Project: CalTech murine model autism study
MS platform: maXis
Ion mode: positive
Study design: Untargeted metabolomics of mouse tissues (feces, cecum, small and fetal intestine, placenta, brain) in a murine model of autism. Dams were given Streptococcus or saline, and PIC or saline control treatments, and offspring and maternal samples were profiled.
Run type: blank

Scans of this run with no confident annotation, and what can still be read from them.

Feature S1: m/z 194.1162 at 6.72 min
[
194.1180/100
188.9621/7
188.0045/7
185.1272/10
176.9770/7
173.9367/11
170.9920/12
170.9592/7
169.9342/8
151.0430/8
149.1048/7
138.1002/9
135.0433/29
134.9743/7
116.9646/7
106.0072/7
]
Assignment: Best ion formula, uncertain: C11H16NO2+. A better scan would help confirm this.

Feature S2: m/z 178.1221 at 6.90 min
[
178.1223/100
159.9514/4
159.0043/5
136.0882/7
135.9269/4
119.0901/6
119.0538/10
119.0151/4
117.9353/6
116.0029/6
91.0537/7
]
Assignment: Best ion formula, uncertain: C11H16NO+.

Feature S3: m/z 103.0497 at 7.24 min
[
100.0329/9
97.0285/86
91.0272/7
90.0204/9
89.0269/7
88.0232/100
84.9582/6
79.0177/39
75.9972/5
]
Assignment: Best ion formula, uncertain: C3H7N2O2+. A better scan would help confirm this. Some main peaks are unassigned, so the spectrum may be mixed.

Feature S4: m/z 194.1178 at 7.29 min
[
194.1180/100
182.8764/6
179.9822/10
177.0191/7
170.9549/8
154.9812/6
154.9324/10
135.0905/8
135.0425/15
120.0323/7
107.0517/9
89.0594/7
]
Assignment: Best ion formula, uncertain: C11H16NO2+.

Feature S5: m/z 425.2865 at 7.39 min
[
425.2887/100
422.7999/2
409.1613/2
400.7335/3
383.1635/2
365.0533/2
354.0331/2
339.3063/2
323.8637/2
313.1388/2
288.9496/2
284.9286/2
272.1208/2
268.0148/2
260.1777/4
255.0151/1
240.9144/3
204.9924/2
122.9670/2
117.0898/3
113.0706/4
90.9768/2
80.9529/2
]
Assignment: Best ion formula, uncertain: C22H42NaO6+. Another ion of the same compound would help confirm this.

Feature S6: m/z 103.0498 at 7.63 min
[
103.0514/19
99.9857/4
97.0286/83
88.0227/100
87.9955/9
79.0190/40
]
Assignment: Best ion formula, uncertain: C3H7N2O2+. A better scan would help confirm this. Some main peaks are unassigned, so the spectrum may be mixed.

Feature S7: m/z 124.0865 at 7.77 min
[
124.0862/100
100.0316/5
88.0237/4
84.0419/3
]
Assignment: Best ion formula, uncertain: C6H10N3+. A better scan would help confirm this.

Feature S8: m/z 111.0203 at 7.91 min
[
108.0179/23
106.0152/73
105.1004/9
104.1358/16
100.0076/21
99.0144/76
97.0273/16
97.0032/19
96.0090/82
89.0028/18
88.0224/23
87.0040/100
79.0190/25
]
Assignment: Fragments with one fitting formula: 96.0090 C4H2NO2+.

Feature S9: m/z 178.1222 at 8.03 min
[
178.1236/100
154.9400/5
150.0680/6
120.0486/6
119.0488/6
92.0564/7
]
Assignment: Best ion formula, uncertain: C11H16NO+.

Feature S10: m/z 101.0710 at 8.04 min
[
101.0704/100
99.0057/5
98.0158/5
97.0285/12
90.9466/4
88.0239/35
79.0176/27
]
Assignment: Ion C4H9N2O+, likely [M+H]+ of C4H8N2O; structure open.

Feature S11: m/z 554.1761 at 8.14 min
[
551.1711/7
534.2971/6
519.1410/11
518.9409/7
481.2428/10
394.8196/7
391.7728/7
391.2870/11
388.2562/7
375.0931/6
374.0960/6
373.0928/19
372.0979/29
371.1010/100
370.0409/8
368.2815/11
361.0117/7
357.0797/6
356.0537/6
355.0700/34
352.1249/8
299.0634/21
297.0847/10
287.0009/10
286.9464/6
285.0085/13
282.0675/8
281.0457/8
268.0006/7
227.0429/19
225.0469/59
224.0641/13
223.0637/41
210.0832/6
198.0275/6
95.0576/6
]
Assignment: Likely siloxane background ion. A better scan would help confirm this. (p = 0.93)

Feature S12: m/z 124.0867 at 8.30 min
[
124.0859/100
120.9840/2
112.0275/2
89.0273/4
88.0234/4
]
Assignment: Best ion formula, uncertain: C6H10N3+.

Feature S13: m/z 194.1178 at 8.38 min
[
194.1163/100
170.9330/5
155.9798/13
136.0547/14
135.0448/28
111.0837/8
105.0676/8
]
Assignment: Composition C11H16NO2+; not identified further.

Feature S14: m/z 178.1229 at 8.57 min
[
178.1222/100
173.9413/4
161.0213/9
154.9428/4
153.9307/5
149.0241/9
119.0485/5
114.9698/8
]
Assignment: Composition C11H16NO+; not identified further. A better scan would help confirm this.

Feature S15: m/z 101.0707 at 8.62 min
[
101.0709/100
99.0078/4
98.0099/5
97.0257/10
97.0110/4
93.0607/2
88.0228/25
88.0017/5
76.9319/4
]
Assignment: Ion C4H9N2O+, likely [M+H]+ of C4H8N2O; structure open.

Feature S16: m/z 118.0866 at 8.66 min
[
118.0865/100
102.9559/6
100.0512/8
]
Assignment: Composition C5H12NO2+; not identified further. A better scan would help confirm this. (p = 0.92)
